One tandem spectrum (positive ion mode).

dict(title="F1", precMz=194.1175, charge="1+", peaks=[(194.117,100.0,"C11H16NO2+ precursor"),(148.977,42.6),(135.044,65.3,"C8H7O2+ loss of C3H9N"),(130.966,14.8),(113.963,7.9),(59.063,4.8),(58.065,15.8,"C3H8N+")])
Call: Ion formula probably C11H16NO2+. Retention 553 s.
Chance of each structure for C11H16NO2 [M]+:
(3-carboxyphenyl)methyl-trimethylazanium, C[N+](C)(C)Cc1cccc(C(=O)O)c1, p=0.16
(4-carboxyphenyl)methyl-trimethylazanium, C[N+](C)(C)Cc1ccc(C(=O)O)cc1, p=0.15
none of these, p=0.69

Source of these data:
Organism: Mus musculus
MS platform: Q Exactive
Study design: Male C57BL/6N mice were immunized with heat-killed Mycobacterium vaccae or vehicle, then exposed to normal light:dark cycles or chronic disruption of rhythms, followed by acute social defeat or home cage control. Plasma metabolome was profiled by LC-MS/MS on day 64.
Treatment: heat-killed Mycobacterium vaccae immunization
Strain: C57BL/6N
Material: blood plasma
Method: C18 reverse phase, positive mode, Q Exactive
Time: day 64
Social defeat: yes
Latitude and longitude as deposited: 40.10 N, 107.25 W
Setting: normal light:dark cycle
Data set: ONR Primary - plasma
